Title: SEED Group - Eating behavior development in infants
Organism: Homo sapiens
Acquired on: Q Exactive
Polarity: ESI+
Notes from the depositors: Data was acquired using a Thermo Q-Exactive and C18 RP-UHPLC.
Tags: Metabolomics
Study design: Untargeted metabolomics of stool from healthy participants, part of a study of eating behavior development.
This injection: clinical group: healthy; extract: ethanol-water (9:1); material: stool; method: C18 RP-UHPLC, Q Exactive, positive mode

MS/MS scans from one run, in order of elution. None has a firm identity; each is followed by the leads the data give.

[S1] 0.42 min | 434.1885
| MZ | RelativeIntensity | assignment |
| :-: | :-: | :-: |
| 70.0654 | 82 | C4H8N+ |
| 72.0810 | 216 | C4H10N+ |
| 84.0809 | 33 | C5H10N+ |
| 110.0964 | 29 | C7H12N+ |
| 112.0392 | 49 | C5H6NO2+ |
| 112.1121 | 47 | C7H14N+ |
| 127.0501 | 34 | C5H7N2O2+ |
| 127.0865 | 177 | C6H11N2O+ |
| 129.1386 | 29 | C7H17N2+ |
| 137.0458 | 53 |  |
| 151.0865 | 35 | C8H11N2O+ |
| 159.0587 | 41 | C6H11N2OS+ |
| 169.0971 | 437 | C8H13N2O2+ |
| 183.1128 | 50 | C9H15N2O2+ |
| 201.0691 | 268 |  |
| 235.0568 | 48 |  |
| 240.1705 | 52 | C12H22N3O2+ |
| 257.1968 | 53 | C12H25N4O2+ |
| 266.0988 | 35 | C9H20N3O2S2+ |
| 272.1421 | 49 | C12H22N3O2S+ |
| 304.1140 | 26 | C12H22N3O2S2+ |
| 306.1296 | 60 | C12H24N3O2S2+ |
| 323.1567 | 128 | C12H27N4O2S2+ |
| 374.1681 | 34 | C15H28N5O2S2+ loss of C2H4O2 |
| 375.1512 | 27 | C15H27N4O3S2+ loss of C2H5NO |
| 392.1780 | 49 | C15H30N5O3S2+ loss of C2H2O |
| 416.1784 | 74 | C17H30N5O3S2+ loss of H2O |
| 434.1889 | 999 | precursor |
Annotation: C17H32N5O4S2+; most likely C17H31N5O4S2 as [M+H]+. No structure assigned. Class: Carboxylic acids and derivatives. (p = 0.87)

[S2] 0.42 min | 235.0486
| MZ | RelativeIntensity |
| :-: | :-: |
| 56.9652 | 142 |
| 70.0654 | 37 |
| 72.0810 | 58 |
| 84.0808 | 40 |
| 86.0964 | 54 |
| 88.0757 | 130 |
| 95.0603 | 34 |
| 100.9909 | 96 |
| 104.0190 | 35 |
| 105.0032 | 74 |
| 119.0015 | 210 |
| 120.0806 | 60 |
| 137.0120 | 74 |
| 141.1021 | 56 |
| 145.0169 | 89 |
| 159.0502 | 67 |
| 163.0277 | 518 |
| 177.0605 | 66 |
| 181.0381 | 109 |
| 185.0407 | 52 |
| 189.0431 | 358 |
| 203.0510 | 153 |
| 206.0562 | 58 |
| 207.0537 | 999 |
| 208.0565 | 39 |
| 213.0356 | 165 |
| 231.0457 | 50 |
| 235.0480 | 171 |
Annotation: Reads as metal adduct ion. This scan alone may not settle the call. (p = 0.88)

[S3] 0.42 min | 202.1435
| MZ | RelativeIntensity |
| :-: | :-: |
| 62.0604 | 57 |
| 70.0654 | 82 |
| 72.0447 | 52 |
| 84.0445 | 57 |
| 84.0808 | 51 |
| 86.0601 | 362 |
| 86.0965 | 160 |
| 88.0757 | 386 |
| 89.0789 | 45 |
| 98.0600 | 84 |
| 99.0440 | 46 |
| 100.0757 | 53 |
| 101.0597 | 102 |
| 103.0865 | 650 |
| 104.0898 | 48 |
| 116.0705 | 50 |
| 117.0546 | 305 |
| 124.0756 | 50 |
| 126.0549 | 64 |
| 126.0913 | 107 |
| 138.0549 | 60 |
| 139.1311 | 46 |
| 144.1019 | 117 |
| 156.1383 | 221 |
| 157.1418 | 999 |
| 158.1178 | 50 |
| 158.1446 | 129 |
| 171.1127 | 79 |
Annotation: C10H20NO3+; most likely C10H19NO3 as [M+H]+. No structure assigned. Some main peaks are unassigned, so the spectrum may be mixed.

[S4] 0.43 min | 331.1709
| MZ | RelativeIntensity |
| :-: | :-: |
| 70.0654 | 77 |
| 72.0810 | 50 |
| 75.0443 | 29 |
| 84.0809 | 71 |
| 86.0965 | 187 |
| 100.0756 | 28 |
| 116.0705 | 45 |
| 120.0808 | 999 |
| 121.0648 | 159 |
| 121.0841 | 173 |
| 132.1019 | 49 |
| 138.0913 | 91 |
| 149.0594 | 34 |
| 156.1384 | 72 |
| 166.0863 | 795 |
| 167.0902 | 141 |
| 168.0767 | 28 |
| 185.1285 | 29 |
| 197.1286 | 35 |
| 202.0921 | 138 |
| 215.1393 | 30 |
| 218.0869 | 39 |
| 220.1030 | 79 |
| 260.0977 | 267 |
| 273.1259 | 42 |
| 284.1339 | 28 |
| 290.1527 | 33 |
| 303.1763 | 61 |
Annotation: Possibly a dimer of the ion at 166.0863. Low-mass fragments fit 121.0648 C8H9O+, 120.0808 C8H10N+, 86.0965 C5H12N+, 84.0809 C5H10N+, 72.0810 C4H10N+, 70.0654 C4H8N+. No confident formula. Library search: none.

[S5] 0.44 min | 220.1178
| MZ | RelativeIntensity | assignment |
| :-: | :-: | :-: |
| 60.0448 | 38 |  |
| 61.0110 | 54 |  |
| 69.0701 | 41 | C5H9+ |
| 72.0446 | 84 | C3H6NO+ |
| 74.0602 | 48 | C3H8NO+ |
| 84.0809 | 78 | C5H10N+ |
| 85.0649 | 78 | C5H9O+ |
| 86.0964 | 59 | C5H12N+ |
| 90.0549 | 999 | C3H8NO2+ |
| 95.0491 | 44 | C6H7O+ |
| 98.0236 | 96 | C4H4NO2+ |
| 103.0753 | 76 | C5H11O2+ |
| 116.0342 | 150 | C4H6NO3+ |
| 124.0757 | 126 | C7H10NO+ loss of C2H8O4 |
| 126.0913 | 333 | C7H12NO+ loss of C2H6O4 |
| 132.1018 | 35 |  |
| 133.0317 | 188 |  |
| 142.0863 | 78 | C7H12NO2+ loss of C2H6O3 |
| 156.1019 | 39 |  |
| 156.1383 | 89 |  |
| 158.1176 | 46 | C8H16NO2+ loss of CH2O3 |
| 166.0862 | 32 |  |
| 173.1276 | 36 |  |
| 174.0948 | 375 |  |
| 184.0968 | 228 | C9H14NO3+ loss of 2 H2O |
| 202.1073 | 312 | C9H16NO4+ loss of H2O |
| 202.1432 | 31 |  |
| 220.1180 | 267 | precursor |
Annotation: Likely pantothenic acid, CC(C)(CO)C(O)C(=O)NCCC(=O)O or a close isomer (C9H17NO5, [M+H]+). (p = 0.73).
Candidates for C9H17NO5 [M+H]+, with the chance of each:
  pantothenic acid, CC(C)(CO)C(O)C(=O)NCCC(=O)O 46%
  none of these 54%

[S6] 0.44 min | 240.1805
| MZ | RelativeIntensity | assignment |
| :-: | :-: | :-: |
| 69.0702 | 36 |  |
| 70.0654 | 67 |  |
| 72.0447 | 35 |  |
| 84.0808 | 237 |  |
| 84.9597 | 32 |  |
| 86.0965 | 554 |  |
| 89.0597 | 543 | C4H9O2+ |
| 96.0807 | 37 |  |
| 97.0759 | 37 |  |
| 100.0756 | 772 |  |
| 107.0702 | 53 | C4H11O3+ |
| 109.0759 | 50 |  |
| 111.0916 | 141 |  |
| 112.0757 | 35 |  |
| 114.0914 | 48 |  |
| 126.0913 | 84 |  |
| 133.0858 | 308 |  |
| 141.1021 | 999 |  |
| 151.0966 | 39 |  |
| 155.1178 | 991 |  |
| 156.1217 | 29 |  |
| 171.1493 | 39 |  |
| 177.1122 | 56 | C8H17O4+ loss of C2H9NO |
| 195.1226 | 717 | C8H19O5+ loss of C2H7N |
| 208.1443 | 38 |  |
| 218.0877 | 31 |  |
| 223.1441 | 41 |  |
| 223.1797 | 43 |  |
Annotation: Composition C10H26NO5+; not identified further. This scan alone may not settle the call. (p = 0.97)

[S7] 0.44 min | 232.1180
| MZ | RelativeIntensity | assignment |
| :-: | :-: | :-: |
| 70.0654 | 156 | C4H8N+ |
| 71.0494 | 101 | C4H7O+ from *C(=O)CCC |
| 72.0810 | 116 | C4H10N+ |
| 74.0602 | 107 | C3H8NO+ |
| 84.0808 | 125 | C5H10N+ |
| 86.0601 | 182 | C4H8NO+ from *NC(=O)CCC |
| 86.0965 | 320 | C5H12N+ |
| 88.0757 | 918 | C4H10NO+ from *NC(=O)CCC |
| 98.0600 | 335 | C5H8NO+ |
| 98.0964 | 192 | C6H12N+ |
| 99.0440 | 105 | C5H7O2+ |
| 100.0756 | 233 | C5H10NO+ |
| 101.0597 | 106 | C5H9O2+ |
| 112.0756 | 197 | C6H10NO+ |
| 112.1120 | 284 | C7H14N+ |
| 114.0913 | 194 | C6H12NO+ |
| 126.0913 | 321 | C7H12NO+ |
| 144.1019 | 862 | C7H14NO2+ loss of C3H4O3 |
| 154.0862 | 94 | C8H12NO2+ loss of C2H6O3 |
| 158.1176 | 607 | C8H16NO2+ loss of C2H2O3 |
| 168.1019 | 113 | C9H14NO2+ loss of CH2O2 + H2O |
| 178.0861 | 93 | C10H12NO2+ loss of 3 H2O |
| 186.1127 | 92 | C9H16NO3+ loss of CH2O2 |
| 186.1488 | 89 |  |
| 196.0967 | 284 | C10H14NO3+ loss of 2 H2O |
| 205.0558 | 138 |  |
| 214.1067 | 226 | C10H16NO4+ loss of H2O |
| 232.1182 | 999 | precursor |
Annotation: [M+H]+ of C10H17NO5, probably aminoadipic-acid-C4:0, CCCC(=O)NC(CCCC(=O)O)C(=O)O. (p = 0.75).
Candidates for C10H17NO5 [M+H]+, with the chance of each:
  aminoadipic-acid-C4:0, CCCC(=O)NC(CCCC(=O)O)C(=O)O 75%
  none of these 25%

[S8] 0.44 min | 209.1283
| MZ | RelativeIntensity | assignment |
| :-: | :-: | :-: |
| 59.0496 | 30 | C3H7O+ |
| 72.0810 | 12 | C4H10N+ |
| 77.0599 | 18 | C3H9O2+ |
| 84.0808 | 6 | C5H10N+ |
| 86.0965 | 13 | C5H12N+ |
| 87.0441 | 107 | C4H7O2+ |
| 89.0597 | 44 |  |
| 97.0760 | 7 | C5H9N2+ |
| 100.0757 | 16 | C5H10NO+ |
| 102.0549 | 7 | C4H8NO2+ |
| 103.0389 | 111 |  |
| 103.0753 | 22 | C5H11O2+ |
| 107.0701 | 8 |  |
| 109.0759 | 7 | C6H9N2+ |
| 111.0917 | 8 | C6H11N2+ loss of C5H6O2 |
| 121.0647 | 10 | C8H9O+ loss of C3H8N2O |
| 123.0915 | 7 | C7H11N2+ loss of C4H6O2 |
| 133.0861 | 7 |  |
| 141.1022 | 7 | C7H13N2O+ loss of C4H4O |
| 149.1071 | 7 | C9H13N2+ loss of C2H4O2 |
| 150.0549 | 96 | C8H8NO2+ loss of C3H9N |
| 150.1151 | 8 |  |
| 151.1229 | 17 | C9H15N2+ loss of C2H2O2 |
| 163.0966 | 36 |  |
| 186.0610 | 18 |  |
| 191.0804 | 10 |  |
| 193.1336 | 12 |  |
| 209.1284 | 999 | precursor |
Annotation: Tentative composition C11H17N2O2+. (p = 0.78)

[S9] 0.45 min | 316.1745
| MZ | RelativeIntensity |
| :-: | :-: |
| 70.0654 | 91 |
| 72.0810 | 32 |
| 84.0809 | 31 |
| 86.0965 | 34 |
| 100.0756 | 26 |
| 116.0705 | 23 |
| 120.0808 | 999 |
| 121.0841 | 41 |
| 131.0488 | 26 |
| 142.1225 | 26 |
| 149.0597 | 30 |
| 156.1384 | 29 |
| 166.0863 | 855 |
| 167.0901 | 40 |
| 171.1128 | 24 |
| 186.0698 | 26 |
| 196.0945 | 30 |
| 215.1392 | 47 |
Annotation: Low-mass fragments fit 120.0808 C8H10N+, 70.0654 C4H8N+. Tentative formulas, best first: C15H26NO6+ (79% of fragment height). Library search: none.

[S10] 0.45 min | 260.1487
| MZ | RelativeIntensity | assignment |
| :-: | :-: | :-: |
| 69.0702 | 62 | C5H9+ |
| 70.0654 | 73 | C4H8N+ |
| 72.0810 | 52 | C4H10N+ |
| 83.0604 | 76 |  |
| 84.0445 | 172 | C4H6NO+ |
| 84.0809 | 126 | C5H10N+ |
| 86.0965 | 606 | C5H12N+ |
| 100.0757 | 102 | C5H10NO+ |
| 114.0914 | 65 | C6H12NO+ |
| 128.0706 | 385 | C6H10NO2+ |
| 129.0657 | 84 |  |
| 130.0863 | 56 | C6H12NO2+ |
| 132.1019 | 162 | C6H14NO2+ |
| 140.0706 | 146 | C7H10NO2+ |
| 142.1227 | 123 | C8H16NO+ |
| 143.1178 | 70 |  |
| 144.1019 | 51 | C7H14NO2+ |
| 145.0734 | 55 |  |
| 147.1129 | 55 |  |
| 171.1492 | 89 |  |
| 189.0069 | 50 |  |
| 196.1323 | 219 | C11H18NO2+ loss of CH2O2 + H2O |
| 197.1281 | 316 |  |
| 202.0922 | 69 |  |
| 214.1438 | 999 | C11H20NO3+ loss of CH2O2 |
| 242.1530 | 146 |  |
| 243.1334 | 135 |  |
| 260.1488 | 395 | precursor |
Annotation: C12H22NO5+; most likely C12H21NO5 as [M+H]+. No structure assigned. Class: Carboxylic acids and derivatives. (p = 0.88)

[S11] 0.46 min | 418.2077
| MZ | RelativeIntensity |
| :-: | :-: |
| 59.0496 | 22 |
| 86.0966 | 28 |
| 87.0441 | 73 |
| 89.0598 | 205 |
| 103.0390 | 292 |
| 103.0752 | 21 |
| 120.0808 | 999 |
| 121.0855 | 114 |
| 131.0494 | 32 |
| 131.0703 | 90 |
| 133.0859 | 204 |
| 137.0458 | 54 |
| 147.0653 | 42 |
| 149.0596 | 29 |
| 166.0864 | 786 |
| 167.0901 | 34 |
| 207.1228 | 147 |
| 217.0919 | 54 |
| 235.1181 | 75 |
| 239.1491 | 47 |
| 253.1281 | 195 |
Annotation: Tentative formulas, best first: C19H32NO9+ (91% of fragment height). The first would be C19H28O9 as [M+NH4]+. Under C19H32NO9+: fragment formulas: 253.1281 C10H21O7+, 239.1491 C10H23O6+, 235.1181 C10H19O6+, 207.1228 C9H19O5+, 166.0864 C9H12NO2+, 147.0653 C6H11O4+, 131.0703 C6H11O3+, 103.0390 C4H7O3+, 89.0598 C4H9O2+, 87.0441 C4H7O2+. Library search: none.

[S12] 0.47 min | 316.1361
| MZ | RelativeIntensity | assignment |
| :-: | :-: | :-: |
| 70.0654 | 195 | C4H8N+ |
| 72.0810 | 56 | C4H10N+ |
| 84.0809 | 65 | C5H10N+ |
| 86.0965 | 63 | C5H12N+ |
| 100.0756 | 54 | C5H10NO+ |
| 101.0168 | 31 |  |
| 114.0912 | 27 |  |
| 116.0705 | 31 |  |
| 120.0807 | 999 | C8H10N+ |
| 121.0841 | 30 |  |
| 128.1069 | 23 |  |
| 129.1019 | 26 |  |
| 131.0492 | 26 |  |
| 142.1226 | 42 | C8H16NO+ |
| 144.1023 | 24 |  |
| 149.0596 | 37 |  |
| 156.1385 | 42 | C9H18NO+ |
| 158.0813 | 29 |  |
| 166.0863 | 868 | C9H12NO2+ |
| 167.0902 | 32 |  |
| 169.1335 | 25 |  |
| 171.1130 | 41 |  |
| 186.0698 | 70 |  |
| 196.0946 | 37 |  |
| 199.1075 | 31 |  |
| 215.1393 | 103 |  |
| 217.1184 | 33 |  |
| 316.1366 | 666 | precursor |
Annotation: C12H23NNaO7+; most likely C12H23NO7 as [M+Na]+. No structure assigned. Another ion of the same compound would help confirm this. (p = 0.80)

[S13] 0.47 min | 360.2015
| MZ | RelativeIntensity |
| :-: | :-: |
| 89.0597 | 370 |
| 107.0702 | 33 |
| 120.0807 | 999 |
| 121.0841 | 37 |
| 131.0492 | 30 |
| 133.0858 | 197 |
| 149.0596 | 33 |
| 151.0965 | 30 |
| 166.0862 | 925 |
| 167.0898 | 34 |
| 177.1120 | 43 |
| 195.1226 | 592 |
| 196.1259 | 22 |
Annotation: Tentative formulas, best first: C17H30NO7+ (90% of fragment height). Under C17H30NO7+: fragment formulas: 195.1226 C8H19O5+, 177.1120 C8H17O4+, 166.0862 C9H12NO2+, 89.0597 C4H9O2+. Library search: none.

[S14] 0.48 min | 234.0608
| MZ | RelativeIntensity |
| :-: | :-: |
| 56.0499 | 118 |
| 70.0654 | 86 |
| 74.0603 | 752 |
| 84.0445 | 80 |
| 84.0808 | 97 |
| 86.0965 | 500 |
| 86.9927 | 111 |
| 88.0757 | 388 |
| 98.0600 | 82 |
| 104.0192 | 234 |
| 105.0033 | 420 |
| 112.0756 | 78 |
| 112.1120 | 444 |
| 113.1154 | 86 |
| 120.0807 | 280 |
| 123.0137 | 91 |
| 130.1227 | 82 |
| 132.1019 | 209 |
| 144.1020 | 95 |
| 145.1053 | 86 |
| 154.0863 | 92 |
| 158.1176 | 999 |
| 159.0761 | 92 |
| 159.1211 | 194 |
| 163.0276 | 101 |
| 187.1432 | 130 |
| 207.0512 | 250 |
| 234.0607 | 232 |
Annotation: Losses from the precursor: HCN to 207.0512. Low-mass fragments fit 98.0600 C5H8NO+, 88.0757 C4H10NO+, 84.0445 C4H6NO+, 74.0603 C3H8NO+, 70.0654 C4H8N+, 56.0499 C3H6N+. Tentative formulas, best first: C9H16NO2S2+ (71% of fragment height). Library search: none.

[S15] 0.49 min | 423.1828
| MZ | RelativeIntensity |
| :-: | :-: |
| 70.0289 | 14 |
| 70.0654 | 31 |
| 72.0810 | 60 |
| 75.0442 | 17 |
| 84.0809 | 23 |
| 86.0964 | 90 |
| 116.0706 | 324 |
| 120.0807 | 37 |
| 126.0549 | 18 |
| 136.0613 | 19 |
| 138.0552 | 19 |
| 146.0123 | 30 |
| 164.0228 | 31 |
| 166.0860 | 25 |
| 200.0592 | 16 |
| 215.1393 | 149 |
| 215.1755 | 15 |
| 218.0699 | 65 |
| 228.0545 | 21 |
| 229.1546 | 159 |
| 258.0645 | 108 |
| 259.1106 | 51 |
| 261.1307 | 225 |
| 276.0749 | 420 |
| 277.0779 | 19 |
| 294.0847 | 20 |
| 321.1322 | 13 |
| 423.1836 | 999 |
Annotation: Losses from the precursor: C6H10O5 to 261.1307. Low-mass fragments fit 120.0807 C8H10N+, 116.0706 C5H10NO2+, 86.0964 C5H12N+, 84.0809 C5H10N+, 72.0810 C4H10N+, 70.0654 C4H8N+. No confident formula. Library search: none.

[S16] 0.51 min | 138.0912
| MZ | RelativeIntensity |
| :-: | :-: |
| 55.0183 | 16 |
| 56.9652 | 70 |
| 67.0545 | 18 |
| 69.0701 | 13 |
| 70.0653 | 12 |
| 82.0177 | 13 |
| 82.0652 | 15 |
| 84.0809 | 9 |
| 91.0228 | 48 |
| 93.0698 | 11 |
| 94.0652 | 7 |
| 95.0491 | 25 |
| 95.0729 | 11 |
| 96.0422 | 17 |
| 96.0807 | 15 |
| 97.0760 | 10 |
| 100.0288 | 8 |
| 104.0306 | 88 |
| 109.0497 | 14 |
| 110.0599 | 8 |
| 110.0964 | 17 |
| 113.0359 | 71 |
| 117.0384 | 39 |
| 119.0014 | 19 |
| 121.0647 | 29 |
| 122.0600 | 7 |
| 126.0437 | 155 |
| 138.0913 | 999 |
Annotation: Composition C8H12NO+; not identified further. This scan alone may not settle the call.

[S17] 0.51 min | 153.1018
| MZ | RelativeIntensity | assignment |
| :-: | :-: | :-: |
| 56.9652 | 74 |  |
| 58.0656 | 142 | C3H8N+ loss of C5H5NO |
| 59.0496 | 43 | C3H7O+ loss of C5H6N2 |
| 72.0811 | 41 | C4H10N+ loss of C4H3NO |
| 84.0809 | 71 | C5H10N+ loss of C3H3NO |
| 95.0603 | 427 | C5H7N2+ loss of C3H6O |
| 97.0649 | 158 | C6H9O+ loss of C2H4N2 |
| 97.0760 | 209 | C5H9N2+ loss of C3H4O |
| 102.0219 | 154 |  |
| 107.0008 | 75 |  |
| 108.0443 | 44 | C6H6NO+ loss of C2H7N |
| 108.0807 | 62 | C7H10N+ loss of CH3NO |
| 109.9586 | 74 |  |
| 110.0600 | 150 | C6H8NO+ loss of C2H5N |
| 112.0756 | 42 | C6H10NO+ loss of C2H3N |
| 112.0868 | 123 |  |
| 120.0325 | 56 |  |
| 125.1072 | 37 | C7H13N2+ loss of CO |
| 126.0912 | 40 | C7H12NO+ loss of HCN |
| 129.0202 | 70 |  |
| 130.0165 | 238 |  |
| 131.0016 | 41 |  |
| 135.0914 | 43 | C8H11N2+ loss of H2O |
| 136.0756 | 189 | C8H10NO+ loss of NH3 |
| 136.0868 | 94 |  |
| 148.0272 | 39 |  |
| 149.0123 | 82 |  |
| 153.1022 | 999 | precursor |
Annotation: Tentative composition C8H13N2O+. (p = 0.80)

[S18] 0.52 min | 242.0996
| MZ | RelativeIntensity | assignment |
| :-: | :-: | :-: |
| 70.0654 | 23 | C4H8N+ |
| 72.0810 | 14 | C4H10N+ |
| 84.0446 | 12 | C4H6NO+ |
| 84.0808 | 93 | C5H10N+ |
| 86.0965 | 77 | C5H12N+ |
| 87.0996 | 12 |  |
| 89.0596 | 20 | C4H9O2+ |
| 96.0807 | 14 | C6H10N+ |
| 100.0756 | 11 | C5H10NO+ |
| 112.0368 | 113 | C3H7NNaO2+ |
| 114.0913 | 23 | C6H12NO+ |
| 127.0501 | 18 |  |
| 128.1070 | 15 | C7H14NO+ |
| 140.1069 | 37 | C8H14NO+ |
| 141.1021 | 31 |  |
| 153.0522 | 92 | C6H10NaO3+ loss of C3H7NO2 |
| 155.1178 | 32 |  |
| 156.1214 | 41 |  |
| 156.1383 | 14 |  |
| 161.0649 | 12 |  |
| 164.0816 | 13 |  |
| 171.0625 | 12 | C6H12NaO4+ loss of C3H5NO |
| 196.1264 | 18 |  |
| 197.1279 | 20 |  |
| 210.0874 | 42 |  |
| 214.1189 | 12 |  |
| 224.0894 | 107 | C9H15NNaO4+ loss of H2O |
| 242.0995 | 999 | precursor |
Annotation: Tentatively pantothenic acid, CC(C)(CO)C(O)C(=O)NCCC(=O)O (C9H17NO5, [M+Na]+). (p = 0.56).
Candidates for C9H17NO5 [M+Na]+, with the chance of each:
  pantothenic acid, CC(C)(CO)C(O)C(=O)NCCC(=O)O 56%
  none of these 44%

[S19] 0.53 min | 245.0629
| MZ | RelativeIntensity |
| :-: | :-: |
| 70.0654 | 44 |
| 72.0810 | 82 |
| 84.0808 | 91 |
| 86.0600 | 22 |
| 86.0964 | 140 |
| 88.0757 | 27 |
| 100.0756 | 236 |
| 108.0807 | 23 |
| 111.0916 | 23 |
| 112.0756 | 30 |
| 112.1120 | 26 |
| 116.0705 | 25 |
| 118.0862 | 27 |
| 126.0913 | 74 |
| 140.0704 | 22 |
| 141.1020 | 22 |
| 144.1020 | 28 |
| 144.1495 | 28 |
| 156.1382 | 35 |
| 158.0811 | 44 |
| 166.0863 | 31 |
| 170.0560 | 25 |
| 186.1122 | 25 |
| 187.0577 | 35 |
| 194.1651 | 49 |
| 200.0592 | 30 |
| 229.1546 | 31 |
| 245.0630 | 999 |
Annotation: Low-mass fragments fit 170.0560 C6H8N3O3+, 140.0704 C7H10NO2+, 86.0600 C4H8NO+, 70.0654 C4H8N+. No confident formula. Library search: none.
